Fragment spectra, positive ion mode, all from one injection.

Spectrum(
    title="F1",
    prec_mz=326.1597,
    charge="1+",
    peaks=[(57.982,3),(64.978,4),(67.073,3),(69.024,4),(87.044,5,"C4H7O2+"),(89.060,24,"C4H9O2+"),(98.985,5),(109.065,5,"C7H9O+"),(161.798,3),(192.100,5),(208.232,4),(271.322,4),(298.131,4),(308.149,21,"C16H22NO5+ (loss of H2O)"),(326.159,100,"C16H24NO6+ (precursor)")]
)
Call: Likely formula C16H23NO6 ([M+H]+, ion C16H24NO6+). A better scan would help confirm this. RT 79 s.

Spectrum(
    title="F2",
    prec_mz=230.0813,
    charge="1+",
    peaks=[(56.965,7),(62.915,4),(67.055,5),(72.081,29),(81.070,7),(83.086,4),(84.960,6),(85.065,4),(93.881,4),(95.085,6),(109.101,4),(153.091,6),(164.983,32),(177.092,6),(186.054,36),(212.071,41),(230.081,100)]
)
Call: Tentative composition C13H12NO3+. RT 79 s.

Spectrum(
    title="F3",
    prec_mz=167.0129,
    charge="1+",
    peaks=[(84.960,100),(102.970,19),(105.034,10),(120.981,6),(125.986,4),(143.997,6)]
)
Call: Likely inorganic or metal-containing ion. RT 81 s.

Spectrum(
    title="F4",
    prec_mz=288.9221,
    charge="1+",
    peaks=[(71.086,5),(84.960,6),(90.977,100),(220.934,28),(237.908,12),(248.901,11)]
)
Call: Likely inorganic or metal-containing ion. RT 81 s.

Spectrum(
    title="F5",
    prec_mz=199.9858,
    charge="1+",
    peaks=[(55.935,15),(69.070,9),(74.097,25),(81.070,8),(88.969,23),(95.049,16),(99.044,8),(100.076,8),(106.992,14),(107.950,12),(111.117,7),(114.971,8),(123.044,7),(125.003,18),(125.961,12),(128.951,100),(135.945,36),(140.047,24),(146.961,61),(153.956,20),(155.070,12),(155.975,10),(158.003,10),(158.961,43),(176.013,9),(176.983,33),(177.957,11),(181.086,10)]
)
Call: Likely inorganic or metal-containing ion. RT 82 s.

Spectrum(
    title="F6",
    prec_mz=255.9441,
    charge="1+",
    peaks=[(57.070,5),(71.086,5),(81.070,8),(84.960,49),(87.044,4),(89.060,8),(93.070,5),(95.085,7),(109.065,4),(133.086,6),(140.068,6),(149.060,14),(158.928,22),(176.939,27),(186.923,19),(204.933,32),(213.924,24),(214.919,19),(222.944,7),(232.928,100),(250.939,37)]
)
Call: Likely inorganic or metal-containing ion. RT 82 s.

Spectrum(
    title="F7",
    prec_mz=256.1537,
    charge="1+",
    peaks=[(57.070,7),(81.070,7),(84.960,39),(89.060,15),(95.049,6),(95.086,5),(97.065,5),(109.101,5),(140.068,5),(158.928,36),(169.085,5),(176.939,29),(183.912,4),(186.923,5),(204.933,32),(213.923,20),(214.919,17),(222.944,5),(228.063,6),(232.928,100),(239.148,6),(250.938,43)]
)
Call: Likely inorganic or metal-containing ion. RT 83 s.

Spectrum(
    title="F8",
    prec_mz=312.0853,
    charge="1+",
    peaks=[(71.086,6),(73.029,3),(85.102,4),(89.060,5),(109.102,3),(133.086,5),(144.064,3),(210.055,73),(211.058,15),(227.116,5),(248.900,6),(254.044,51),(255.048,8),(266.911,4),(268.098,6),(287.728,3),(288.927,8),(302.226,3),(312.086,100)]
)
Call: Tentative formulas, best first: C17H14NO5+, score 0.30. By mass alone: 89.060 C4H9O2+, 71.086 C5H11+. RT 84 s.

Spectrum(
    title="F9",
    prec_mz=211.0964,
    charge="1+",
    peaks=[(105.034,56,"C7H5O+ (loss of C4H10O3)"),(106.037,5),(149.060,100,"C9H9O2+ (loss of C2H6O2)"),(150.063,13)]
)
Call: Tentatively 2-(2-Hydroxyethoxy)ethyl benzoate, O=C(OCCOCCO)c1ccccc1 (C11H14O4, [M+H]+). Likely class: Benzene and substituted derivatives. RT 86 s.
Candidates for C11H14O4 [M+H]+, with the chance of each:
2-(2-Hydroxyethoxy)ethyl benzoate, O=C(OCCOCCO)c1ccccc1, p=0.62
something else, p=0.38

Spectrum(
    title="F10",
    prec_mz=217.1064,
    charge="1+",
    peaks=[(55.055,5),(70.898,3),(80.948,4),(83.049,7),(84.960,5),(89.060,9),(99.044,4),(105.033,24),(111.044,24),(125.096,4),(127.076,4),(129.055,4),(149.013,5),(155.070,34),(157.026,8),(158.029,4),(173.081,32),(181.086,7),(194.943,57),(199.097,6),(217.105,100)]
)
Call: Precursor loses H2O to 199.097, 2 H2O to 181.086. By mass alone: 127.076 C7H11O2+, 89.060 C4H9O2+, 55.055 C4H7+. Often a marker: 89.060 (polyethylene glycol unit); isomers are possible. RT 86 s.

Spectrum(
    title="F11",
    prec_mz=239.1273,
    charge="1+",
    peaks=[(59.050,18,"C3H7O+ (loss of C10H12O3)"),(89.060,20,"C4H9O2+ (loss of C9H10O2)"),(105.034,40,"C7H5O+ (loss of C6H14O3)"),(133.086,8,"C6H13O3+ (loss of C7H6O)"),(163.075,35,"C10H11O2+ (loss of C3H8O2)"),(163.098,11),(180.102,9),(194.118,5),(195.122,6),(222.113,100),(239.126,4,"C13H19O4+ (precursor)")]
)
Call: Likely formula C13H18O4 ([M+H]+, ion C13H19O4+). RT 87 s.
Candidates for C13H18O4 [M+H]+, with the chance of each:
2-(2-ethoxyethoxy)ethyl benzoate, CCOCCOCCOC(=O)c1ccccc1, p=0.17
2-(2-hydroxypropoxy)propyl benzoate, CC(O)COC(C)COC(=O)c1ccccc1, p=0.04
something else, p=0.79

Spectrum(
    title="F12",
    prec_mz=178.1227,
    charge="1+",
    peaks=[(55.935,2),(58.066,20,"C3H8N+ dimethyliminium"),(59.074,2),(73.029,3),(91.054,10,"C7H7+ (loss of C4H9NO)"),(105.034,7,"C7H5O+ benzoyl"),(119.049,46,"C8H7O+ (loss of C3H9N)"),(120.053,4),(128.951,8),(135.945,4),(146.961,6),(147.044,3),(153.956,3),(178.123,100,"C11H16NO+ (precursor)")]
)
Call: [M]+ of C11H16NO, probably trimethyl(phenacyl)azanium, C[N+](C)(C)CC(=O)c1ccccc1. RT 88 s.
Candidates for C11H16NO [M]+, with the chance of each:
trimethyl(phenacyl)azanium, C[N+](C)(C)CC(=O)c1ccccc1, p=0.77
something else, p=0.23

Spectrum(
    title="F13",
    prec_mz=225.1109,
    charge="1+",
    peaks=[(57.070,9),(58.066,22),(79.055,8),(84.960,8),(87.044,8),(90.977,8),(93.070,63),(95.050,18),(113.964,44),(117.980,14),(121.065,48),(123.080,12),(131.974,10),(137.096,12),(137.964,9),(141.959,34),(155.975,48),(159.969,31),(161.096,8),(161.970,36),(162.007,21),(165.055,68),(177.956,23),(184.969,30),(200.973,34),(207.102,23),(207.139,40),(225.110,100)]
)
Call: Tentative composition C10H18NaO4+. The call may need more than this one scan. Much of the strong signal is not assigned to this ion. RT 89 s.

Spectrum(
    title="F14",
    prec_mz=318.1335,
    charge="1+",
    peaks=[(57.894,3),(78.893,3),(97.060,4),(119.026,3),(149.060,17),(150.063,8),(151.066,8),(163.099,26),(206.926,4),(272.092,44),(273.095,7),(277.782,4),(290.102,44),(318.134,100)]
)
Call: Precursor loses C2H4 to 290.102, C2H6O to 272.092. RT 90 s.

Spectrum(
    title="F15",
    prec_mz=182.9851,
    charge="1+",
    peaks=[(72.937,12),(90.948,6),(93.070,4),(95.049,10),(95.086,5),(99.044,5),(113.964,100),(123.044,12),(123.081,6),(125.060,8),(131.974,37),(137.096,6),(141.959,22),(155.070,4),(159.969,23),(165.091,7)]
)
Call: Likely iron adduct ion: FeC5H7N2O2+. A better scan would help confirm this. RT 91 s.

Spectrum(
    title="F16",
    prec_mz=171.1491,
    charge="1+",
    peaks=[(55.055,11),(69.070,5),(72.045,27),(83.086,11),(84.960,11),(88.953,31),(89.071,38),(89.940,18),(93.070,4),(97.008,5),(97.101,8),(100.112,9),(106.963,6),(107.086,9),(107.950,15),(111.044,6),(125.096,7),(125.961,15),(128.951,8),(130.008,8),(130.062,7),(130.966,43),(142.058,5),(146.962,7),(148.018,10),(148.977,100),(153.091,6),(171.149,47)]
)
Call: Likely formula C9H18N2O ([M+H]+, ion C9H19N2O+). Much of the strong signal is not assigned to this ion. RT 92 s.

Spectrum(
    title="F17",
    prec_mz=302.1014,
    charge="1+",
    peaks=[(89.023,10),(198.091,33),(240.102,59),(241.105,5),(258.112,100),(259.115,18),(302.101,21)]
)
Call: Tentative formulas, best first: C16H16NO5+, score 0.71. The first would be C16H15NO5 as [M+H]+. If C16H16NO5+: main product ions: 258.112 C15H16NO3+, 240.102 C15H14NO2+, 198.091 C13H12NO+, 89.023 C3H5O3+. Precursor loses CO2 to 258.112. RT 93 s.

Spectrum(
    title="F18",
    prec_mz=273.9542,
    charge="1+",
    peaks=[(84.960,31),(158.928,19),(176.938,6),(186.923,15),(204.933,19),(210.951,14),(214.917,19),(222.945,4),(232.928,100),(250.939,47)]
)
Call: Likely inorganic or metal-containing ion. RT 93 s.

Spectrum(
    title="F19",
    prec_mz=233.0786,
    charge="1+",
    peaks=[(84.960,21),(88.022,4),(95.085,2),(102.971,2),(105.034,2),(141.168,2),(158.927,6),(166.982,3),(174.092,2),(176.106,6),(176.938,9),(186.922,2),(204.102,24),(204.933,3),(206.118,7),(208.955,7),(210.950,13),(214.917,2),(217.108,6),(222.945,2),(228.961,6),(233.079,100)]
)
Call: Ion formula C11H14NaO4+; adduct and structure open. This ion alone may not settle the call. RT 94 s.

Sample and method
Organism or sample type: Homo sapiens
Mass spectrometer: Q Exactive
This injection: method: C18 reverse phase, positive ESI, Q Exactive; extract: ethanol-water (9:1)
Tags: SEED, untargeted metabolomics, fecal
